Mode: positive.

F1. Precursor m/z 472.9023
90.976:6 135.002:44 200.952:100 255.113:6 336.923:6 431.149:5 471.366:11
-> Reads as inorganic or metal-containing ion. It comes off at 9.6 min.

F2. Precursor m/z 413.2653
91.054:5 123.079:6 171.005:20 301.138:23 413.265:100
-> Ion formula probably C24H38NaO4+. It comes off at 9.8 min.
Peaks:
  91.054 C7H7+
  123.079 C6H12NaO+
  413.265 precursor

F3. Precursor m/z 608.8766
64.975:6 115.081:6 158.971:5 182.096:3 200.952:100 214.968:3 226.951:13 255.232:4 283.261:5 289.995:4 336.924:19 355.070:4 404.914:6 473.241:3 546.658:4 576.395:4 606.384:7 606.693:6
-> Reads as inorganic or metal-containing ion. It comes off at 10.1 min.

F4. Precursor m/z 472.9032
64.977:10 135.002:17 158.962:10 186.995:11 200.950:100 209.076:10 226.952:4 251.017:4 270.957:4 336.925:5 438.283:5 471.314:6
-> Reads as inorganic or metal-containing ion. It comes off at 12.6 min.

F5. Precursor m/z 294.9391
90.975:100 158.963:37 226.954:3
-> Reads as inorganic or metal-containing ion. It comes off at 12.8 min.

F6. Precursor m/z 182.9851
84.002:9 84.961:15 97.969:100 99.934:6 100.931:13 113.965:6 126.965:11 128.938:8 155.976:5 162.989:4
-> Reads as inorganic or metal-containing ion. It comes off at 13.5 min.

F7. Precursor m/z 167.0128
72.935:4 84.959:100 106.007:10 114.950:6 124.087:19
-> Reads as inorganic or metal-containing ion. It comes off at 13.4 min.

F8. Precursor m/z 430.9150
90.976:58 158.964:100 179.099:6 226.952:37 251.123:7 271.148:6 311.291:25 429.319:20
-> Reads as salt cluster ion (C6H6O12Na7+). It comes off at 9.9 min.

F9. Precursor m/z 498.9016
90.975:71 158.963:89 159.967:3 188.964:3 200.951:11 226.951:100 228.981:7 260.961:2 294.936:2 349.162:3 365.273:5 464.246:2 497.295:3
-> Reads as salt cluster ion (C7H3O10F6Na6+). It comes off at 12.8 min.

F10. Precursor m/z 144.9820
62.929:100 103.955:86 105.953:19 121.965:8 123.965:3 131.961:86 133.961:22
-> Reads as inorganic or metal-containing ion. It comes off at 11.4 min.

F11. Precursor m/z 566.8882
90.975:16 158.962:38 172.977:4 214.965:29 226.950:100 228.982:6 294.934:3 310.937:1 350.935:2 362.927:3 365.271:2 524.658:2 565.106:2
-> Reads as inorganic or metal-containing ion. It comes off at 12.8 min.

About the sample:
Organism: Pseudomonas aeruginosa
Acquired on: impact HD
Study design: Seven Pseudomonas aeruginosa strains (two lab strains and five cystic fibrosis clinical isolates) were grown in dialyzed mucin artificial sputum medium (SCFM2) and profiled by LC-MS/MS. The aim was to compare secondary metabolite production across strains, such as acyl putrescines, rhamnolipids and phenazines.
Run details: time: 48 h; origin: cystic fibrosis clinical isolate; strain: SH2D; extract: ethyl acetate:methanol 1:1; medium: dialyzed bovine submaxillary mucin SCFM2 artificial sputum medium
Dataset: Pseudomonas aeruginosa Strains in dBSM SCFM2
Tags: strains, artificial sputum medium, workflow example
MassIVE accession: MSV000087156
